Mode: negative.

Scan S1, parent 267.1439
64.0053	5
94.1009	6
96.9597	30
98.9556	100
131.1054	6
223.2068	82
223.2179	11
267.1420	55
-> Likely 1-fluorosulfonyloxydodecane, CCCCCCCCCCCCOS(=O)(=O)F or a close isomer (C12H25FO3S, [M-H]-). The spectrum may be mixed. Retention 10.5 min. Collision energy 35.

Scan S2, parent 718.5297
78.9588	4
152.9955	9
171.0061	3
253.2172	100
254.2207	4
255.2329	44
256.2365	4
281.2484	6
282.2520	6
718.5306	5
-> Likely the lipid PE 34:1 (C39H76NO8P, [M-H]-). What was isolated is the M+2 isotope of that ion. (p = 0.78). Retention 10.5 min. Collision energy 35.

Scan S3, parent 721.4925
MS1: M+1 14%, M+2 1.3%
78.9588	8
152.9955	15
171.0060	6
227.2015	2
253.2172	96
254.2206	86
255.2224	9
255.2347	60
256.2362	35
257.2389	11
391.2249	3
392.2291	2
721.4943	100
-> Ion formula probably C38H72O10P-. What was isolated is the M+2 isotope of that ion. Retention 10.5 min. Collision energy 35.

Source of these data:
Organism: Vibrio cholerae
MS platform: Thermo Fusion Orbitrap
Genotype: wild type
Strain: N16961 background
Method: rp neg
Material: bacterial cells
Sample metadata: sample source: Bacterial origin
Data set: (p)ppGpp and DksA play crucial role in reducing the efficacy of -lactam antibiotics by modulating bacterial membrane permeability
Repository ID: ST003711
